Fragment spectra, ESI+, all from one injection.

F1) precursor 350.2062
mz = 86.098, height = 357
mz = 87.100, height = 54
mz = 120.081, height = 353, assignment = C8H10N+
mz = 132.102, height = 83, assignment = C6H14NO2+
mz = 136.078, height = 39
mz = 157.134, height = 891, assignment = C8H17N2O+ (loss of C10H11NO3)
mz = 158.138, height = 41
mz = 163.081, height = 41
mz = 165.055, height = 39
mz = 166.087, height = 292
mz = 167.087, height = 55
mz = 178.085, height = 49, assignment = C10H12NO2+ (loss of C8H16N2O2)
mz = 185.129, height = 999, assignment = C9H17N2O2+ (loss of C9H11NO2)
mz = 186.127, height = 108, assignment = C13H16N+ (loss of C5H12N2O4)
mz = 188.069, height = 62, assignment = C11H10NO2+ (loss of C7H18N2O2)
mz = 191.115, height = 120
mz = 192.123, height = 45, assignment = C8H18NO4+ (loss of C10H10N2)
mz = 198.109, height = 39
mz = 203.134, height = 46
mz = 217.128, height = 37
mz = 219.113, height = 142, assignment = C12H15N2O2+ (loss of C6H13NO2)
mz = 279.169, height = 101, assignment = C15H23N2O3+ (loss of C3H5NO)
mz = 280.170, height = 55
mz = 315.196, height = 58
mz = 333.090, height = 39
mz = 348.133, height = 66
mz = 348.215, height = 128
mz = 350.205, height = 362, assignment = precursor
Annotation: [M+H]+ of C18H27N3O4; a weak lead is Ala-Leu-Phe, CC(C)CC(NC(=O)C(C)N)C(=O)NC(Cc1ccccc1)C(=O)O or something close to it. Likely class: Polypeptides. Estimated probability 0.52. It comes off at 2.9 min.
Ranked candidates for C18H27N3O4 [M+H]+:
- Ala-Leu-Phe, CC(C)CC(NC(=O)C(C)N)C(=O)NC(Cc1ccccc1)C(=O)O: 0.40
- Ala-Ile-Phe, CCC(C)C(NC(=O)C(C)N)C(=O)NC(Cc1ccccc1)C(=O)O: 0.04
- Ala-Phe-Leu, CC(C)CC(NC(=O)C(Cc1ccccc1)NC(=O)C(C)N)C(=O)O: 0.03
- not listed: 0.53

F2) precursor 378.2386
mz = 86.098, height = 740
mz = 104.054, height = 91
mz = 120.082, height = 259
mz = 131.089, height = 93
mz = 136.075, height = 97, assignment = C8H10NO+
mz = 137.061, height = 116
mz = 139.112, height = 103, assignment = C9H15O+
mz = 143.121, height = 138
mz = 155.104, height = 86
mz = 166.086, height = 106, assignment = C9H12NO2+
mz = 173.115, height = 87
mz = 176.113, height = 83
mz = 185.163, height = 886, assignment = C10H21N2O+ (loss of C10H11NO3)
mz = 186.166, height = 90
mz = 213.159, height = 999, assignment = C11H21N2O2+ (loss of C9H11NO2)
mz = 214.159, height = 234, assignment = C15H20N+ (loss of C5H12N2O4)
mz = 217.135, height = 218
mz = 229.154, height = 161, assignment = C11H21N2O3+ (loss of C9H11NO)
mz = 245.133, height = 267, assignment = C19H17+ (loss of CH15N3O4)
mz = 263.140, height = 226, assignment = C14H19N2O3+ (loss of C6H13NO)
mz = 265.160, height = 103
mz = 279.166, height = 84
mz = 291.197, height = 144
mz = 325.265, height = 94
mz = 358.171, height = 106
mz = 361.151, height = 94
mz = 363.190, height = 87
mz = 376.220, height = 858
Annotation: C20H32N3O4+; most likely C20H31N3O4 as [M+H]+. No structure assigned. This scan alone may not settle the call. Estimated probability 0.76. It comes off at 2.9 min.
Ranked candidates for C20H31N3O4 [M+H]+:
- Leu-Val-Phe, CC(C)CC(N)C(=O)NC(C(=O)NC(Cc1ccccc1)C(=O)O)C(C)C: 0.05
- Val-Ile-Phe, CCC(C)C(NC(=O)C(N)C(C)C)C(=O)NC(Cc1ccccc1)C(=O)O: 0.05
- Ile-Val-Phe, CCC(C)C(N)C(=O)NC(C(=O)NC(Cc1ccccc1)C(=O)O)C(C)C: 0.04
- not listed: 0.86

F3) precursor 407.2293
mz = 86.099, height = 116
mz = 103.055, height = 60
mz = 115.052, height = 64
mz = 120.081, height = 999, assignment = C8H10N+
mz = 121.081, height = 77
mz = 130.066, height = 82, assignment = C9H8N+
mz = 132.081, height = 211, assignment = C9H10N+
mz = 132.099, height = 88
mz = 136.076, height = 60, assignment = C8H10NO+
mz = 137.062, height = 65
mz = 143.117, height = 161, assignment = C7H15N2O+
mz = 159.091, height = 136, assignment = C10H11N2+
mz = 161.059, height = 80, assignment = C10H9O2+
mz = 187.086, height = 266, assignment = C11H11N2O+
mz = 189.119, height = 172
mz = 191.116, height = 346
mz = 203.069, height = 80, assignment = C12H11O3+
mz = 205.096, height = 60, assignment = C11H13N2O2+
mz = 219.113, height = 324, assignment = C12H15N2O2+ (loss of C8H16N2O3)
mz = 220.118, height = 61
mz = 246.124, height = 295
mz = 274.118, height = 498, assignment = C14H16N3O3+ (loss of C6H15NO2)
mz = 275.123, height = 155
mz = 276.134, height = 239, assignment = C14H18N3O3+ (loss of C6H13NO2)
mz = 318.187, height = 78
mz = 405.155, height = 79
mz = 405.214, height = 254
mz = 407.228, height = 350, assignment = precursor
Annotation: Ion formula probably C20H31N4O5+. This scan alone may not settle the call. Estimated probability 0.67. It comes off at 2.9 min.

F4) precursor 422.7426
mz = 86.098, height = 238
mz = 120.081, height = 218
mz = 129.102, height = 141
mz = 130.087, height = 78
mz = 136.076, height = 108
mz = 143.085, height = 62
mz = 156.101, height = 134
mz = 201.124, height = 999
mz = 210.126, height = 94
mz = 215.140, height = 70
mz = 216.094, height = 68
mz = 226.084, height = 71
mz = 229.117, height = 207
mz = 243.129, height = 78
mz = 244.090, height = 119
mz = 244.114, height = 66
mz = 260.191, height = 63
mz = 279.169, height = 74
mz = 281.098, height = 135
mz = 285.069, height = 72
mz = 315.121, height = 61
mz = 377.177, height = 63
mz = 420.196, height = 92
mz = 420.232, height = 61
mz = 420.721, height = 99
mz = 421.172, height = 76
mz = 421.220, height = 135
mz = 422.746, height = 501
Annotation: Low-mass fragments fit 143.085 C11H11+, 136.076 C8H10NO+, 129.102 C6H13N2O+, 120.081 C8H10N+. It comes off at 2.9 min.

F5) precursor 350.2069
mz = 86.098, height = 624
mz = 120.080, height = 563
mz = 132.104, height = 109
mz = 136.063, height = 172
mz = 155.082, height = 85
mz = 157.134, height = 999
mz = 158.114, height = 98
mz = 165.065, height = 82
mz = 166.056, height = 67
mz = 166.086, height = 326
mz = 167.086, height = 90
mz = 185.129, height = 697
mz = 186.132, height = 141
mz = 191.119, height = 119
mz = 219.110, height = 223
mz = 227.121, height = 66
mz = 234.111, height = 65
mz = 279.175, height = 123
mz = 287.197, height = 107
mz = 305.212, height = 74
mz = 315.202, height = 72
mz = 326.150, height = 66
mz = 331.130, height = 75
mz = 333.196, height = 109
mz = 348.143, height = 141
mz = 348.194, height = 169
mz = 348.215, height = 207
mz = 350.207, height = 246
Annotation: Composition C18H28N3O4+; not identified further. This scan alone may not settle the call. It comes off at 2.9 min.

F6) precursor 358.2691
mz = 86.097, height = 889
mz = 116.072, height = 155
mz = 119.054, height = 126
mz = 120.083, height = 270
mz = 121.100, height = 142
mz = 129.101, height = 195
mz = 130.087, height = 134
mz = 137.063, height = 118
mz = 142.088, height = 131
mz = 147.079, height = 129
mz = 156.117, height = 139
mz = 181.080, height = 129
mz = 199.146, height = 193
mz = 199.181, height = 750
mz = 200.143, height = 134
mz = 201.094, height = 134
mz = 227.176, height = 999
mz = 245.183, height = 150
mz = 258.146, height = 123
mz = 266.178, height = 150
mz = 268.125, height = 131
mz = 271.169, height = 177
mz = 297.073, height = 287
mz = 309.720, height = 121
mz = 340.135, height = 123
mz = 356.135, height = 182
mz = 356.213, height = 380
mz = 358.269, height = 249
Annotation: Ion formula probably C18H36N3O4+. It comes off at 2.9 min.

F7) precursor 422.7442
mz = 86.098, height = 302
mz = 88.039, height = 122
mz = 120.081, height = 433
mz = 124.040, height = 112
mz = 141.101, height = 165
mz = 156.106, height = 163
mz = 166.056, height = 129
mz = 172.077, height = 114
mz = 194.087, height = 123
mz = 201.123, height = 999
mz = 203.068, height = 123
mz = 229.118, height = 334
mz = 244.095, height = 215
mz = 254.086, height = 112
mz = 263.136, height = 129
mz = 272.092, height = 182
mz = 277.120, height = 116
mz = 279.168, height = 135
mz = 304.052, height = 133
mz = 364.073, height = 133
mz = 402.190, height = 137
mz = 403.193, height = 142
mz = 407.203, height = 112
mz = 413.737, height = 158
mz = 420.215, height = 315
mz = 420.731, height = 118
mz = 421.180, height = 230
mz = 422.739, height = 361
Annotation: Low-mass fragments fit 120.081 C8H10N+, 88.039 C3H6NO2+. It comes off at 2.9 min.

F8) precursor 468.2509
mz = 86.098, height = 261
mz = 110.072, height = 126, assignment = C5H8N3+
mz = 120.083, height = 281
mz = 128.072, height = 111
mz = 141.065, height = 109, assignment = C6H9N2O2+
mz = 143.118, height = 106, assignment = C7H15N2O+
mz = 145.029, height = 197, assignment = C9H5O2+
mz = 147.042, height = 245, assignment = C7H5N3O+•
mz = 147.112, height = 152, assignment = C6H15N2O2+
mz = 173.129, height = 126, assignment = C8H17N2O2+
mz = 177.054, height = 522, assignment = C10H9O3+
mz = 201.128, height = 111, assignment = C14H17O+
mz = 204.101, height = 167, assignment = C12H14NO2+
mz = 207.072, height = 106
mz = 229.156, height = 356, assignment = C14H19N3+•
mz = 230.156, height = 112
mz = 279.168, height = 132
mz = 292.196, height = 155
mz = 302.182, height = 124
mz = 305.143, height = 109
mz = 322.212, height = 227, assignment = C17H28N3O3+ (loss of C9H6O2)
mz = 323.204, height = 106
mz = 448.164, height = 124
mz = 465.295, height = 111
mz = 465.780, height = 106
mz = 466.197, height = 162
mz = 466.264, height = 270
mz = 468.249, height = 999, assignment = precursor
Annotation: Ion formula probably C26H34N3O5+. This scan alone may not settle the call. Estimated probability 0.73. It comes off at 2.9 min.
Ranked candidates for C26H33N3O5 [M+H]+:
- COc1cc(C=CC(=O)NCCCNCCCCNC(=O)C=Cc2ccc(O)cc2)ccc1O: 0.09
- COc1cc(C=CC(=O)NCCCCNCCCNC(=O)C=Cc2ccc(O)cc2)ccc1O: 0.09
- not listed: 0.82

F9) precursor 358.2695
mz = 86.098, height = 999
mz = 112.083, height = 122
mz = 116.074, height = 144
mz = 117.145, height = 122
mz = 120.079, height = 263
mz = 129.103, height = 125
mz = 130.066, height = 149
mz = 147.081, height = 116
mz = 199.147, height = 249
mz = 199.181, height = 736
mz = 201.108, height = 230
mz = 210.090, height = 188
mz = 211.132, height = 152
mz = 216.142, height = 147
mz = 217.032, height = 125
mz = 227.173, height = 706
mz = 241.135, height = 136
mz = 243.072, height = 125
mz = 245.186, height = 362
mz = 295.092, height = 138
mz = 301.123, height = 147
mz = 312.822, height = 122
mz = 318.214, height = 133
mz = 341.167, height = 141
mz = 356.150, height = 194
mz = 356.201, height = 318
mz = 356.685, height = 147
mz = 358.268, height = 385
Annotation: Ion formula probably C18H36N3O4+. It comes off at 2.9 min.

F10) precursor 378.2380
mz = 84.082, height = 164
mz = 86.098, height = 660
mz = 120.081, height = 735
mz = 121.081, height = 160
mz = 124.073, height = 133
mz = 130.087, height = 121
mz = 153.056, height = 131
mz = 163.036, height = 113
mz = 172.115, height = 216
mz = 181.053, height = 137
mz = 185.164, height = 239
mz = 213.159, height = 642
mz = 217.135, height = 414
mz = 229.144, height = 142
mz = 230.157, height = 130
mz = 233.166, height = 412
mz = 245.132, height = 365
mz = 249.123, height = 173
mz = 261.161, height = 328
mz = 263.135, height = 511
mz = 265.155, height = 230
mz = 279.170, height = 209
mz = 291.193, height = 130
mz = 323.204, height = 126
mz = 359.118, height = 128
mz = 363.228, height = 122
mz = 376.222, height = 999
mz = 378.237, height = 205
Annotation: Ion formula probably C20H32N3O4+. It comes off at 3.0 min.

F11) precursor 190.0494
mz = 93.067, height = 13
mz = 116.051, height = 46
mz = 121.082, height = 11
mz = 131.081, height = 13
mz = 132.102, height = 7
mz = 133.099, height = 10
mz = 143.972, height = 9
mz = 144.011, height = 10
mz = 144.044, height = 264, assignment = C9H6NO+ (loss of CH2O2)
mz = 148.088, height = 11
mz = 159.114, height = 14
mz = 162.055, height = 447, assignment = C9H8NO2+ (loss of CO)
mz = 162.111, height = 6
mz = 163.062, height = 23
mz = 164.055, height = 23
mz = 164.126, height = 11
mz = 168.086, height = 16
mz = 172.038, height = 58, assignment = C10H6NO2+ (loss of H2O)
mz = 176.076, height = 11
mz = 177.008, height = 12
mz = 179.078, height = 11
mz = 184.982, height = 9
mz = 190.049, height = 999, assignment = precursor
Annotation: Tentatively Kynurenic acid, O=C(O)c1cc(=O)c2ccccc2[nH]1 (C10H7NO3, [M+H]+). This scan alone may not settle the call. Estimated probability 0.54. It comes off at 3.0 min.
Ranked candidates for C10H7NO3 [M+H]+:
- Kynurenic acid, O=C(O)c1cc(=O)c2ccccc2[nH]1: 0.54
- 8-hydroxy-2-quinolinecarboxylic acid, O=C(O)c1ccc2cccc(O)c2n1: 0.10
- not listed: 0.36

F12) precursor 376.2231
mz = 84.082, height = 149
mz = 86.096, height = 452, assignment = C5H12N+
mz = 116.069, height = 114
mz = 120.081, height = 762, assignment = C8H10N+
mz = 121.066, height = 117
mz = 129.070, height = 115, assignment = C10H9+
mz = 136.076, height = 123
mz = 137.023, height = 119, assignment = C7H5O3+
mz = 172.114, height = 144
mz = 181.049, height = 210, assignment = C9H9O4+ (loss of C11H21N3)
mz = 185.168, height = 144
mz = 195.066, height = 177
mz = 196.066, height = 133
mz = 213.159, height = 354, assignment = C11H21N2O2+ (loss of C9H9NO2)
mz = 217.135, height = 406
mz = 219.147, height = 133
mz = 233.163, height = 310, assignment = C14H21N2O+ (loss of C6H9NO3)
mz = 245.131, height = 431, assignment = C19H17+ (loss of CH13N3O4)
mz = 247.148, height = 198, assignment = C19H19+ (loss of CH11N3O4)
mz = 261.160, height = 166, assignment = C15H21N2O2+ (loss of C5H9NO2)
mz = 263.137, height = 270
mz = 270.164, height = 122
mz = 279.165, height = 126
mz = 357.164, height = 111
mz = 359.188, height = 120
mz = 366.187, height = 142
mz = 374.199, height = 152
mz = 376.222, height = 999, assignment = precursor
Annotation: C20H30N3O4+; most likely C20H29N3O4 as [M+H]+. No structure assigned. This scan alone may not settle the call. Estimated probability 0.77. It comes off at 3.0 min.
Ranked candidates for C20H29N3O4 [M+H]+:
- Phe-Pro-Ile, CCC(C)C(NC(=O)C1CCCN1C(=O)C(N)Cc1ccccc1)C(=O)O: 0.18
- Pro-Phe-Ile, CCC(C)C(NC(=O)C(Cc1ccccc1)NC(=O)C1CCCN1)C(=O)O: 0.05
- not listed: 0.77

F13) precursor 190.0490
mz = 96.044, height = 12
mz = 108.086, height = 13
mz = 111.116, height = 16
mz = 113.963, height = 16
mz = 116.049, height = 36, assignment = C8H6N+ (loss of C2H2O3)
mz = 125.069, height = 13
mz = 130.064, height = 12
mz = 133.058, height = 7
mz = 144.045, height = 113, assignment = C9H6NO+ (loss of CH2O2)
mz = 145.931, height = 7
mz = 148.071, height = 15
mz = 153.030, height = 15
mz = 154.039, height = 10
mz = 162.055, height = 283, assignment = C9H8NO2+ (loss of CO)
mz = 163.057, height = 45
mz = 167.028, height = 13
mz = 167.134, height = 13
mz = 168.057, height = 8
mz = 169.065, height = 17
mz = 172.041, height = 56
mz = 173.056, height = 19
mz = 175.017, height = 19
mz = 176.046, height = 15
mz = 178.022, height = 20
mz = 182.084, height = 15
mz = 190.049, height = 999, assignment = precursor
Annotation: Tentatively Kynurenic acid, O=C(O)c1cc(=O)c2ccccc2[nH]1 (C10H7NO3, [M+H]+). This scan alone may not settle the call. Estimated probability 0.54. It comes off at 3.0 min.
Ranked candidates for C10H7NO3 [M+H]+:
- Kynurenic acid, O=C(O)c1cc(=O)c2ccccc2[nH]1: 0.54
- 8-hydroxy-2-quinolinecarboxylic acid, O=C(O)c1ccc2cccc(O)c2n1: 0.10
- not listed: 0.36

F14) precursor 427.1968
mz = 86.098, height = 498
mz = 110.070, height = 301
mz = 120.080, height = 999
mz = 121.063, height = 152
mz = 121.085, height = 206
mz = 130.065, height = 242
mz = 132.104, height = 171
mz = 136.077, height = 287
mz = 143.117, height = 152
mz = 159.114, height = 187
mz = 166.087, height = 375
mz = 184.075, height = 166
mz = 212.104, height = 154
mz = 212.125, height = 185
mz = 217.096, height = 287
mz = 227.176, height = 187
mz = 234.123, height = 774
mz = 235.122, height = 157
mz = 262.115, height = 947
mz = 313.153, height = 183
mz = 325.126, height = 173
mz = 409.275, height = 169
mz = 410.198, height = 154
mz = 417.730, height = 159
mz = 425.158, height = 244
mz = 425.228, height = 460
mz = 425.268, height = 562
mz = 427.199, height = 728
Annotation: [M+H]+ of C22H26N4O5; a weak lead is PheGlyGlyPhe, NC(Cc1ccccc1)C(=O)NCC(=O)NCC(=O)NC(Cc1ccccc1)C(=O)O or something close to it. It comes off at 3.0 min.

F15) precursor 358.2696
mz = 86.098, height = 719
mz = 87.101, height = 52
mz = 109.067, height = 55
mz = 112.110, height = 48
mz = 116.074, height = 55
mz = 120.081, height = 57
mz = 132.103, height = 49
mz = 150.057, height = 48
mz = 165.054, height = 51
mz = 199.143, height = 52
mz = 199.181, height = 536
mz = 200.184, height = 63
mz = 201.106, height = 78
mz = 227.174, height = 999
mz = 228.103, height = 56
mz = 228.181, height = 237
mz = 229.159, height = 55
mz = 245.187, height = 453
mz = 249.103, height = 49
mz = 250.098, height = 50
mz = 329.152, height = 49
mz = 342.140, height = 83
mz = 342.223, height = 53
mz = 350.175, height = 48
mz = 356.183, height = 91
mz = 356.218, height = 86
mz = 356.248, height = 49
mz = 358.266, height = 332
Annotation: Composition C18H36N3O4+; not identified further. This scan alone may not settle the call. It comes off at 3.0 min.

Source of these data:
Source: Mus musculus
Instrument: maXis
Study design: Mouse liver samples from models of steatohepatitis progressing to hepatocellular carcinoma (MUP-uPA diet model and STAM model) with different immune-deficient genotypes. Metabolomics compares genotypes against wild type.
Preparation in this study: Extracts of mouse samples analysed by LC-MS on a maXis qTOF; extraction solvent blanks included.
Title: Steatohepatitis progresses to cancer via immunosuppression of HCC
